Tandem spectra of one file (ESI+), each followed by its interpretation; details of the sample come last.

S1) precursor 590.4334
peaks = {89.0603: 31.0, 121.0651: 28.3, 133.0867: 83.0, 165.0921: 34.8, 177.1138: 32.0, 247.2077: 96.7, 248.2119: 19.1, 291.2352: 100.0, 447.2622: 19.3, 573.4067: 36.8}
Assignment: The ion is C31H60NO9+. Likely class: Benzene and substituted derivatives. Confidence 1.00. RT = 456 s.
Peak assignments: m/z 121.0651 C8H9O+; m/z 165.0921 C10H13O2+; m/z 247.2077 C17H27O+; m/z 447.2622 C22H39O9+

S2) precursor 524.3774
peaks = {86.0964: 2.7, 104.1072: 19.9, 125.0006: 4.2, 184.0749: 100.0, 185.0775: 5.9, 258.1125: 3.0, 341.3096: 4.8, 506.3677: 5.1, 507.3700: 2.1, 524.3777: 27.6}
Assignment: Best ion formula, uncertain: C26H55NO7P+. A better scan would help confirm this. Confidence 0.68. RT = 458 s.
Peak assignments: m/z 104.1072 C5H14NO+; m/z 125.0006 C2H6O4P+

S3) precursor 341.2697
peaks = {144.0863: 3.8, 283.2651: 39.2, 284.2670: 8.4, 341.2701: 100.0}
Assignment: Best ion formula, uncertain: C20H37O4+. Confidence 0.51. RT = 472 s.
Peak assignments: m/z 283.2651 C18H35O2+; m/z 341.2701 precursor

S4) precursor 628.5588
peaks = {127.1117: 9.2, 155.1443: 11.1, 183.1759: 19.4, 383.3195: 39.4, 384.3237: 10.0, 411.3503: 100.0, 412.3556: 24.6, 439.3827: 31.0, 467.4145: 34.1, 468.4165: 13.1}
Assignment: Best ion formula, uncertain: C37H74NO6+. RT = 493 s.
Peak assignments: m/z 127.1117 C8H15O+; m/z 155.1443 C10H19O+; m/z 183.1759 C12H23O+; m/z 411.3503 C25H47O4+

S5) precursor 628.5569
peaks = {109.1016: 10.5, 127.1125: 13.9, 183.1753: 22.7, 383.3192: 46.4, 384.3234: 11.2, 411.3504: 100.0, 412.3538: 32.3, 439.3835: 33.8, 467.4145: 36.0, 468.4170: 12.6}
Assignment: Ion C37H74NO6+, likely [M+NH4]+ of C37H70O6; structure open. Likely class: Glycerolipids. A better scan would help confirm this. Confidence 0.82. RT = 522 s.
Peak assignments: m/z 109.1016 C8H13+; m/z 127.1125 C8H15O+; m/z 183.1753 C12H23O+; m/z 383.3192 C23H43O4+; m/z 411.3504 C25H47O4+

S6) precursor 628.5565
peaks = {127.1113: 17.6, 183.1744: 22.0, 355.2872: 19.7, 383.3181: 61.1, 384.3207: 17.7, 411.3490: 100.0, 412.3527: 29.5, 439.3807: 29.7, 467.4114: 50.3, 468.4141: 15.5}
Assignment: Best ion formula, uncertain: C37H74NO6+. RT = 589 s.
Peak assignments: m/z 127.1113 C8H15O+; m/z 183.1744 C12H23O+; m/z 355.2872 C21H39O4+; m/z 383.3181 C23H43O4+; m/z 411.3490 C25H47O4+; m/z 439.3807 C27H51O4+; m/z 467.4114 C29H55O4+

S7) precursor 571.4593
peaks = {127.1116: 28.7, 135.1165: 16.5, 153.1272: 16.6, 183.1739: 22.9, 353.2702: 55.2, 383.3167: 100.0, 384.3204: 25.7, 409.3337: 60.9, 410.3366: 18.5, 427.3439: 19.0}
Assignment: Best ion formula, uncertain: C33H63O7+. RT = 618 s.
Peak assignments: m/z 127.1116 C8H15O+; m/z 135.1165 C10H15+; m/z 153.1272 C10H17O+; m/z 183.1739 C12H23O+; m/z 353.2702 C21H37O4+; m/z 383.3167 C23H43O4+; m/z 409.3337 C25H45O4+; m/z 427.3439 C25H47O5+

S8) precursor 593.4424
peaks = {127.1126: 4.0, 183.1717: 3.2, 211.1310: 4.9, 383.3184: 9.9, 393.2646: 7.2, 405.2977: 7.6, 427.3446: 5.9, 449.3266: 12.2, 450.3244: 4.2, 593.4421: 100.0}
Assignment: Best ion formula, uncertain: C33H62NaO7+. RT = 619 s.
Peak assignments: m/z 127.1126 C8H15O+; m/z 383.3184 C23H43O4+; m/z 393.2646 C21H38NaO5+; m/z 405.2977 C23H42NaO4+; m/z 427.3446 C25H47O5+; m/z 449.3266 C25H46NaO5+; m/z 593.4421 precursor

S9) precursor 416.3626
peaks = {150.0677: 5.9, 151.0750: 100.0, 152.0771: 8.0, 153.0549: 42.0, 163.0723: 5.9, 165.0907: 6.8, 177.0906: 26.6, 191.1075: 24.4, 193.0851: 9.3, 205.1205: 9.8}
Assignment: Best ion formula, uncertain: C28H47O2+. What was isolated is the M+1 isotope of that ion. Confidence 0.58. RT = 623 s

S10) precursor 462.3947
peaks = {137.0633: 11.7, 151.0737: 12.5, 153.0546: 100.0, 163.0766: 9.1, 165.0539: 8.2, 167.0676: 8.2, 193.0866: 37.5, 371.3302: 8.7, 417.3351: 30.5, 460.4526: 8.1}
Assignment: Best ion formula, uncertain: C29H52NO3+. Another ion of the same compound would help confirm this. Confidence 0.84. RT = 625 s.
Peak assignments: m/z 151.0737 C9H11O2+; m/z 153.0546 C8H9O3+; m/z 163.0766 C10H11O2+; m/z 165.0539 C9H9O3+; m/z 193.0866 C11H13O3+; m/z 371.3302 C26H43O+; m/z 417.3351 C27H45O3+

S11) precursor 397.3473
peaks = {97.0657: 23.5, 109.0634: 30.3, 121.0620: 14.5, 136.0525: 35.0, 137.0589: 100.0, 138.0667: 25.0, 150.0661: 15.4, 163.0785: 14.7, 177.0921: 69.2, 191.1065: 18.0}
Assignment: The ion is C28H45O+. A better scan would help confirm this. Some main peaks are unassigned, so the spectrum may be mixed. RT = 635 s

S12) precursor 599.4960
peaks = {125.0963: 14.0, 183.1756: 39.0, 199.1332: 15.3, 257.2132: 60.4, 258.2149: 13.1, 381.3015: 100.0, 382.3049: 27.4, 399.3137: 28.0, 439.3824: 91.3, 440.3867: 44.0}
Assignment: Best ion formula, uncertain: C35H67O7+. RT = 653 s.
Peak assignments: m/z 125.0963 C8H13O+; m/z 183.1756 C12H23O+; m/z 199.1332 C11H19O3+; m/z 257.2132 C15H29O3+; m/z 381.3015 C23H41O4+; m/z 399.3137 C23H43O5+; m/z 439.3824 C27H51O4+

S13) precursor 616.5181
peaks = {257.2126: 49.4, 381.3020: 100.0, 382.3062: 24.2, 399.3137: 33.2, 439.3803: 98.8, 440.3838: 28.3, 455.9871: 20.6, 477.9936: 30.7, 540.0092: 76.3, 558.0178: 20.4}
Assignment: The ion is C35H70NO7+. Some main peaks are unassigned, so the spectrum may be mixed. RT = 655 s

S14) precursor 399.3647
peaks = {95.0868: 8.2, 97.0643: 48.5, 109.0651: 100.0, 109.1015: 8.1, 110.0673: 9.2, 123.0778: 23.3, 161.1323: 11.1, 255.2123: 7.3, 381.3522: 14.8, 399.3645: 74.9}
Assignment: [M+H]+ of C28H46O; best candidate, uncertain: campest-4-en-3-one, CC(C)C(C)CCC(C)C1CCC2C3CCC4=CC(=O)CCC4(C)C3CCC12C. Likely class: Steroids and steroid derivatives. Confidence 0.67. RT = 661 s.
Peak assignments: m/z 95.0868 C7H11+; m/z 97.0643 C6H9O+; m/z 109.0651 C7H9O+; m/z 109.1015 C8H13+; m/z 161.1323 C12H17+; m/z 255.2123 C19H27+; m/z 381.3522 C28H45+; m/z 399.3645 precursor
Chance of each structure for C28H46O [M+H]+: 0.67 campest-4-en-3-one, CC(C)C(C)CCC(C)C1CCC2C3CCC4=CC(=O)CCC4(C)C3CCC12C; 0.03 CCC(C)CCCC(C)C1CCC2C3CCC4=CC(=O)CCC4(C)C3CCC12C; 0.30 something else

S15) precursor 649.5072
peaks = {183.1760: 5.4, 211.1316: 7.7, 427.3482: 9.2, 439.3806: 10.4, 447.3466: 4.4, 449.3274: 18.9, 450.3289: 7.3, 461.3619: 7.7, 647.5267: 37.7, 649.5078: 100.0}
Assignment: Best ion formula, uncertain: C37H70NaO7+. Another ion of the same compound would help confirm this. Confidence 0.70. RT = 674 s.
Peak assignments: m/z 183.1760 C12H23O+; m/z 439.3806 C27H51O4+; m/z 447.3466 C26H48NaO4+; m/z 449.3274 C25H46NaO5+; m/z 461.3619 C27H50NaO4+; m/z 649.5078 precursor

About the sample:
Source given for the study: food metagenome
MS platform: maXis
Material: food
Method: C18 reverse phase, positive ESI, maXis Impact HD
Extract: ethanol-water
Data set: GFOP - Food - Plate1-26;28
Accession: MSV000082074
